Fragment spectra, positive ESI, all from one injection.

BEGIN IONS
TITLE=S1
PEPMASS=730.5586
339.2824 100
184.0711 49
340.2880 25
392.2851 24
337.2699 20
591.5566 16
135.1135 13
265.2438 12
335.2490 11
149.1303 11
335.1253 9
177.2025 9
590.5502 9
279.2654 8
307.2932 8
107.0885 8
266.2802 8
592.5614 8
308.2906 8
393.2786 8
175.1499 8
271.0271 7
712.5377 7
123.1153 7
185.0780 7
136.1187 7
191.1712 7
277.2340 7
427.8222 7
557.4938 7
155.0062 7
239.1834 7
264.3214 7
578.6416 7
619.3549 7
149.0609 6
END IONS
Tentative composition C41H79NO7P+. What was isolated is the M+2 isotope of that ion. (p = 0.50). RT = 10.3 min

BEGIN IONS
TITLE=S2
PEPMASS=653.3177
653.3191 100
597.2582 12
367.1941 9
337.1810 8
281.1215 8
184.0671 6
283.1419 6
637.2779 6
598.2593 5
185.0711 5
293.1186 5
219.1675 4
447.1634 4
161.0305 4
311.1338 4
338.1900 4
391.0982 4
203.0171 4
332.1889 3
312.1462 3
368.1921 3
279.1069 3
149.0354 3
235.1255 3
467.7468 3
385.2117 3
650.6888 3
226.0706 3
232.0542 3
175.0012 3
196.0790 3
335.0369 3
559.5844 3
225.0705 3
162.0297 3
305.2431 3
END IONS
Neutral losses: C4H8 to 597.2582. RT = 10.4 min

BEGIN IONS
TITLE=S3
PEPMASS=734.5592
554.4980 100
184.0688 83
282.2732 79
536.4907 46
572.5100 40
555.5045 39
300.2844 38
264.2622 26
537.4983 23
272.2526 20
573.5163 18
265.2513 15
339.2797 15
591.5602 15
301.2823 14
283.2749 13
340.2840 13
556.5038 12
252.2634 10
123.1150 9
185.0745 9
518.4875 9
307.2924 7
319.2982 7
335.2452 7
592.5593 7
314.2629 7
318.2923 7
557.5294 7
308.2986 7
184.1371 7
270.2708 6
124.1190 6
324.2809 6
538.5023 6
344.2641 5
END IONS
Neutral losses: C6H10O5 to 572.5100, C6H12O6 to 554.4980. RT = 10.4 min

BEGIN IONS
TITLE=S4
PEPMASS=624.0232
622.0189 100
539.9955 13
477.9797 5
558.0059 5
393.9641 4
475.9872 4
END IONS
Likely inorganic or metal-containing ion. This scan alone may not settle the call. (p = 0.78). RT = 10.5 min

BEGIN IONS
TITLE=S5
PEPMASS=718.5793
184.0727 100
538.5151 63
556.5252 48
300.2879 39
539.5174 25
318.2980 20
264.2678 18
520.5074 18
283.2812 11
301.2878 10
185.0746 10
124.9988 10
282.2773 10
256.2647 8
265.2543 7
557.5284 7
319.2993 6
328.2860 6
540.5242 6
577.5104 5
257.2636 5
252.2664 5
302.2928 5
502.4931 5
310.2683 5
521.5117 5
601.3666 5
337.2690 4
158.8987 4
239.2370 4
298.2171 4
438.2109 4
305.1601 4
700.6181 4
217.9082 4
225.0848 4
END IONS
Neutral losses: C6H10O5 to 556.5252, C6H12O6 to 538.5151. RT = 10.8 min

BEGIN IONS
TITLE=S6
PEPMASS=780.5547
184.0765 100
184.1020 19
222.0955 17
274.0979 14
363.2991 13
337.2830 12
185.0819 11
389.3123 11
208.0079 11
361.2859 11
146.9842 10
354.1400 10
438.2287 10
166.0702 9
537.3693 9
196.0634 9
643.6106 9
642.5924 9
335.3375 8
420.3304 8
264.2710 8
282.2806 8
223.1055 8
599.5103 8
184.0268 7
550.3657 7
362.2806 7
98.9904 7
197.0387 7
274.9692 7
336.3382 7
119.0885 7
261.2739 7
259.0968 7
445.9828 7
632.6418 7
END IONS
Ion C44H79NO8P+, likely [M+H]+ of C44H78NO8P; structure open. Class: Glycerophospholipids. (p = 0.74). RT = 10.9 min.
Peak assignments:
- m/z 550.3657 C31H53NO5P+
- m/z 537.3693 C31H54O5P+
- m/z 363.2991 C20H44O3P+
- m/z 362.2806 C19H41NO3P+
- m/z 282.2806 C18H36NO+
- m/z 259.0968 C15H15O4+
- m/z 184.0765 C12H10NO+
- m/z 166.0702 C5H12NO5+
- m/z 146.9842 C4H4O4P+

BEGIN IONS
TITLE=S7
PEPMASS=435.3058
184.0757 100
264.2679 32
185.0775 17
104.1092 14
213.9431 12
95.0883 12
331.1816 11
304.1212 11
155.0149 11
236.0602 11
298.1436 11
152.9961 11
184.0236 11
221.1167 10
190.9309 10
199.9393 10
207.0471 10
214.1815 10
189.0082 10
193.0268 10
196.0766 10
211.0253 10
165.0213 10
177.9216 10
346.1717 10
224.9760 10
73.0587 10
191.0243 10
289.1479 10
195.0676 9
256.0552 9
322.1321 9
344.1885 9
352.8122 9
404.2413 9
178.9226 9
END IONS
Formula candidates: C21H43N2O7+, score 0.13. RT = 10.9 min

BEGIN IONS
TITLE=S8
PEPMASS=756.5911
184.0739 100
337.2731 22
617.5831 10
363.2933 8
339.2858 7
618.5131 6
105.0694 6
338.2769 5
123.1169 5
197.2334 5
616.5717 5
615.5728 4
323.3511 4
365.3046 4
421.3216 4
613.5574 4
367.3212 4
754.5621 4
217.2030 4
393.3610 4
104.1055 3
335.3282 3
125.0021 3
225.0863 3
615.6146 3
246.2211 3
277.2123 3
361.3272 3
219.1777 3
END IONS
Tentative composition C43H83NO7P+. Class: Glycerophospholipids. (p = 0.74). RT = 10.9 min.
Peak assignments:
- m/z 617.5831 C41H77O3+ (loss of C2H6NO4P)
- m/z 615.5728 C41H75O3+ (loss of C2H8NO4P)
- m/z 365.3046 C23H41O3+
- m/z 337.2731 C21H37O3+
- m/z 184.0739 C5H15NO4P+
- m/z 123.1169 C9H15+
- m/z 105.0694 C8H9+

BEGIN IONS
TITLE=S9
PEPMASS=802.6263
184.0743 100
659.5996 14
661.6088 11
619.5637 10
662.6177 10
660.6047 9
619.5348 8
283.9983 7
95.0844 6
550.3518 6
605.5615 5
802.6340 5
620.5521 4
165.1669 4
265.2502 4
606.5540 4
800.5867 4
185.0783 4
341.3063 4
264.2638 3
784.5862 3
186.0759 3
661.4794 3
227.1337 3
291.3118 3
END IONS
Tentative composition C45H89NO8P+. Class: Glycerophospholipids. (p = 0.74). RT = 11.0 min.
Peak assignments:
- m/z 802.6340 C45H89NO8P+ precursor
- m/z 662.6177 C39H85NO4P+ (loss of C6H4O4)
- m/z 661.6088 C43H81O4+ (loss of C2H8NO4P)
- m/z 660.6047 C39H83NO4P+ (loss of C6H6O4)
- m/z 659.5996 C43H79O4+ (loss of C2H10NO4P)
- m/z 619.5637 C40H75O4+ (loss of C5H14NO4P)
- m/z 606.5540 C35H77NO4P+ (loss of C10H12O4)
- m/z 550.3518 C27H53NO8P+
- m/z 265.2502 C18H33O+
- m/z 95.0844 C7H11+

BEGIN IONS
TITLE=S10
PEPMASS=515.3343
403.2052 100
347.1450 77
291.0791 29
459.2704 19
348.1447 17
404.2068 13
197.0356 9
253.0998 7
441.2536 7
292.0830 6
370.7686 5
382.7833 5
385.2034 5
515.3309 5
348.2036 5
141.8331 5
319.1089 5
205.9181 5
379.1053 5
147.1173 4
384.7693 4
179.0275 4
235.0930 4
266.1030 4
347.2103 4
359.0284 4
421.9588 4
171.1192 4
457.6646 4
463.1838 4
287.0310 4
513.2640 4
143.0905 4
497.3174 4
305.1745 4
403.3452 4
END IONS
Tentative composition C29H48NaO6+. This scan alone may not settle the call. RT = 11.1 min

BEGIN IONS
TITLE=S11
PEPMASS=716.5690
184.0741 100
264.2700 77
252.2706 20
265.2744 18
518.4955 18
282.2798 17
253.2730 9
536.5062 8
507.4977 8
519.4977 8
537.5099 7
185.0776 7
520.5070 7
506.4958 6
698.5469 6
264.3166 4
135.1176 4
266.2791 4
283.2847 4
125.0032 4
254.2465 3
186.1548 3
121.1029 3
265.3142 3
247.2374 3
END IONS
Formula candidates: C40H78NO9+, score 0.24. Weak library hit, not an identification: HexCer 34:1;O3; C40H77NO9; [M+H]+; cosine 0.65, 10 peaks. RT = 11.1 min

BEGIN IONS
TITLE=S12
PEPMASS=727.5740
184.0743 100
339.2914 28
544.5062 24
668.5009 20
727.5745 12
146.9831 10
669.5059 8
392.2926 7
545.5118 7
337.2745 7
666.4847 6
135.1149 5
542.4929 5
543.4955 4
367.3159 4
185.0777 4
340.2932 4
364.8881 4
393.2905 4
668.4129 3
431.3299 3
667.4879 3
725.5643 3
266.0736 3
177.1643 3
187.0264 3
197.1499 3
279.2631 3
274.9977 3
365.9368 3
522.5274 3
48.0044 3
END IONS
Probably SM 36:3;O2, C41H79N2O6P, as [M+H]+. (p = 0.74). RT = 11.1 min.
Peak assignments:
- m/z 727.5745 C41H80N2O6P+ precursor
- m/z 668.5009 C38H71NO6P+ (loss of C3H9N)
- m/z 544.5062 C36H66NO2+ (loss of C5H14NO4P)
- m/z 542.4929 C36H64NO2+ (loss of C5H16NO4P)
- m/z 146.9831 C4H4O4P+

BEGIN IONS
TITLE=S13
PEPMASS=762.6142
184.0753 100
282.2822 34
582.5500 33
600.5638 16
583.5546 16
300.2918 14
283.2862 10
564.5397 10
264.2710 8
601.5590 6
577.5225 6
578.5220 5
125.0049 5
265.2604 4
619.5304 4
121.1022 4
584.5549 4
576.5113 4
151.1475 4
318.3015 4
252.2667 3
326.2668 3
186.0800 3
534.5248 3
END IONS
Neutral losses: C6H10O5 to 600.5638, C6H12O6 to 582.5500. RT = 11.4 min

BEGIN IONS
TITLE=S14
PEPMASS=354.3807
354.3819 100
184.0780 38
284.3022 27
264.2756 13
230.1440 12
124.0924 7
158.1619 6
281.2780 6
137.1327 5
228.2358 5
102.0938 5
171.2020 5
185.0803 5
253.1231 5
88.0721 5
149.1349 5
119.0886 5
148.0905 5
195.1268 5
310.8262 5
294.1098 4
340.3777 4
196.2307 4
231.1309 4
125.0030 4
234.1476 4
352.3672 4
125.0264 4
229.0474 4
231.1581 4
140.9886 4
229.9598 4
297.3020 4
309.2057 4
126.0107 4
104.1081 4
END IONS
By mass alone: 137.1327 C10H17+, 104.1081 C5H14NO+. RT = 11.4 min

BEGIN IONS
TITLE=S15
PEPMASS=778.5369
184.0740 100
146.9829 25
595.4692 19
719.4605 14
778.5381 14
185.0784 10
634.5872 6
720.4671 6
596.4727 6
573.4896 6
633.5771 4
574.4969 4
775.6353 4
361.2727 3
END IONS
Ion C44H77NO8P+, likely [M+H]+ of C44H76NO8P; structure open. Class: Glycerophospholipids. (p = 0.83). RT = 11.5 min.
Peak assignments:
- m/z 778.5381 C44H77NO8P+ precursor
- m/z 719.4605 C41H68O8P+ (loss of C3H9N)
- m/z 633.5771 C41H77O4+ (loss of C3NO4P)
- m/z 146.9829 C4H4O4P+

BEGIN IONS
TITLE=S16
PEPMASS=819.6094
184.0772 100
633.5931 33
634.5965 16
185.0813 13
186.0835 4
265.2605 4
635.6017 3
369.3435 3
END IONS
Tentative composition C48H85NO7P+. What was isolated is the M+1 isotope of that ion. RT = 11.6 min

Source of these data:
Sample origin: Homo sapiens
Instrument: maXis
Study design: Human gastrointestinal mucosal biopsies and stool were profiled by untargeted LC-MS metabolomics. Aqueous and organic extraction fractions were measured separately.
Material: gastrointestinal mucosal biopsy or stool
Method: organic extract, maXis
Dataset: Human dataset
